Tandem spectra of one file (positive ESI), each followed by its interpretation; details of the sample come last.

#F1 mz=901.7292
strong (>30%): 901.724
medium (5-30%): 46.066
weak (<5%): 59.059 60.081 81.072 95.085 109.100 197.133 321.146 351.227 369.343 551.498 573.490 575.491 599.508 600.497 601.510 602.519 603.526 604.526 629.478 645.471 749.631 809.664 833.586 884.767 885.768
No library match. No confident formula. Low-mass fragments fit 59.059 C2H7N2+, 46.066 C2H8N+.

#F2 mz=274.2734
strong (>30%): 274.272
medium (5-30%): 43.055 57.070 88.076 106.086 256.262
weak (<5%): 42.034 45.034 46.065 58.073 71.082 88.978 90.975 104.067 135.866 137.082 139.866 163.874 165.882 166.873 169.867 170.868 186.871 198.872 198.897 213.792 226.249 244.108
Tentatively Lauryldiethanolamine, CCCCCCCCCCCCN(CCO)CCO or a related isomer (C16H35NO2, [M+H]+).
Possible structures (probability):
- Lauryldiethanolamine, CCCCCCCCCCCCN(CCO)CCO as [M+H]+ 0.56
- Palmitic acid, CCCCCCCCCCCCCCCC(=O)O as [M+NH4]+ 0.11
- other 0.33
Peaks:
- m/z 42.034 C2H4N+
- m/z 43.055 C3H7+
- m/z 45.034 C2H5O+
- m/z 46.065 C2H8N+
- m/z 57.070 C4H9+
- m/z 88.076 C4H10NO+
- m/z 106.086 C4H12NO2+
- m/z 256.262 C16H34NO+
- m/z 274.272 precursor

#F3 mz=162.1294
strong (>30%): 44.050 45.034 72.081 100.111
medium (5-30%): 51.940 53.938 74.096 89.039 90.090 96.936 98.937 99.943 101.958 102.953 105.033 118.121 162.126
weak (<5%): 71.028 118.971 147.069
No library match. No confident formula. Low-mass fragments fit 100.111 C6H14N+, 89.039 C7H5+, 74.096 C4H12N+, 72.081 C4H10N+, 44.050 C2H6N+.

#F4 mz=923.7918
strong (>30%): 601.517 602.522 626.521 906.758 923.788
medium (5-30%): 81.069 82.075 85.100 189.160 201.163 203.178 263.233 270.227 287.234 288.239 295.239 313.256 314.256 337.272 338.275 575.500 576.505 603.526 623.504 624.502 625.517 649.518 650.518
Composition C59H104NO6+; not identified further. Likely class: Glycerolipids. What was isolated is the M+1 isotope of that ion.

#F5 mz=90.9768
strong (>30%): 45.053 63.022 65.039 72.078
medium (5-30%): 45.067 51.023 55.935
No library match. No confident formula.

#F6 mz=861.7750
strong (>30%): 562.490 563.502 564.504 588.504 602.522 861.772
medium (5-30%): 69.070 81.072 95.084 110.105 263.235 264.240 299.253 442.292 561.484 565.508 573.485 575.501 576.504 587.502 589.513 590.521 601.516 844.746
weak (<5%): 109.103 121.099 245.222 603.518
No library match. No confident formula. Precursor loses NH3 to 844.746. Low-mass fragments fit 69.070 C5H9+.

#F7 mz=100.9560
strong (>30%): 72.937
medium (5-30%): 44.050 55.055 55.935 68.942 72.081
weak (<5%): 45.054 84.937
Reads as inorganic or metal-containing ion.

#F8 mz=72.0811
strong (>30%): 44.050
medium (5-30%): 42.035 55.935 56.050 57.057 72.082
Ion formula probably C4H10N+.
Peaks:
- m/z 42.035 C2H4N+
- m/z 44.050 C2H6N+
- m/z 56.050 C3H6N+
- m/z 72.082 precursor

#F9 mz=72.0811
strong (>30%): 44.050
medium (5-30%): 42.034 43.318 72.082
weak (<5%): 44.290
Ion formula probably C4H10N+.
Peaks:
- m/z 42.034 C2H4N+
- m/z 44.050 C2H6N+
- m/z 72.082 precursor

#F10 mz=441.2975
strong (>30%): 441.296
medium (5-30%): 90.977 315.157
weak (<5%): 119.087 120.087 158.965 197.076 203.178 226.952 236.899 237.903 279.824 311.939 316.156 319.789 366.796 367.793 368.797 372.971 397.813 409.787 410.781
Ion formula probably C26H42NaO4+. This spectrum alone may not be enough to confirm it.

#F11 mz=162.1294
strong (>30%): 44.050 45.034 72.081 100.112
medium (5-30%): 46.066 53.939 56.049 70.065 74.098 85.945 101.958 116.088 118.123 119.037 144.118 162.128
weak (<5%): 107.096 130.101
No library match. No confident formula. Precursor loses H2O to 144.118, C2H6O to 116.088. Low-mass fragments fit 100.112 C6H14N+, 72.081 C4H10N+, 70.065 C4H8N+, 56.049 C3H6N+, 44.050 C2H6N+.

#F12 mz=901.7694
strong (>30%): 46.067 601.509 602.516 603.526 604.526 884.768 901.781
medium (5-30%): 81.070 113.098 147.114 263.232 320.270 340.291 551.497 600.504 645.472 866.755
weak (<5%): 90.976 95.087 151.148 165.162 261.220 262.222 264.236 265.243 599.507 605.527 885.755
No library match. No confident formula. Low-mass fragments fit 151.148 C11H19+, 81.070 C6H9+.

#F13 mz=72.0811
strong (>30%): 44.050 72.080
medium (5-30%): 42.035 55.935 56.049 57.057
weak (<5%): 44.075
Ion formula probably C4H10N+.
Peaks:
- m/z 42.035 C2H4N+
- m/z 44.050 C2H6N+
- m/z 56.049 C3H6N+
- m/z 72.080 precursor

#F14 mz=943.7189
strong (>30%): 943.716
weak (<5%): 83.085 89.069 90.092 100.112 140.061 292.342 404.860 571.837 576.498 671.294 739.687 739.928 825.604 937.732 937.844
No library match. No confident formula. Low-mass fragments fit 100.112 C6H14N+, 90.092 C4H12NO+, 83.085 C6H11+.

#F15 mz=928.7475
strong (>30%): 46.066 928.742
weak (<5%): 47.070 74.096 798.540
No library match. No confident formula. Low-mass fragments fit 74.096 C4H12N+, 46.066 C2H8N+.

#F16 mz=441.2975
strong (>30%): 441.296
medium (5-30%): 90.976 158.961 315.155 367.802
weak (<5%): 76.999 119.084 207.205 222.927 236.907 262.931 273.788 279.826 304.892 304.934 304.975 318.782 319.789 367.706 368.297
Ion formula probably C26H42NaO4+.

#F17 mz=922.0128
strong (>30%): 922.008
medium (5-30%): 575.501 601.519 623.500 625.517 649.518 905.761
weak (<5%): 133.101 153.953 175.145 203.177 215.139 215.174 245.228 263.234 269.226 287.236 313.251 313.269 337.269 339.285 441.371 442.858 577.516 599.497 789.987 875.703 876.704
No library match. No confident formula. Low-mass fragments fit 133.101 C10H13+.

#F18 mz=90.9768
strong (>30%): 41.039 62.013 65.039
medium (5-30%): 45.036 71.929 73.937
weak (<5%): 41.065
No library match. No confident formula.

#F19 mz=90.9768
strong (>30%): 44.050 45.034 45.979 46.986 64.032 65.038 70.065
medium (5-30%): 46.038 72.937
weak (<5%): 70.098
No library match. No confident formula. Precursor loses CO2 to 46.986.

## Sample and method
Sample origin: Homo sapiens
Instrument: 6545 Q-TOF LC/MS
Study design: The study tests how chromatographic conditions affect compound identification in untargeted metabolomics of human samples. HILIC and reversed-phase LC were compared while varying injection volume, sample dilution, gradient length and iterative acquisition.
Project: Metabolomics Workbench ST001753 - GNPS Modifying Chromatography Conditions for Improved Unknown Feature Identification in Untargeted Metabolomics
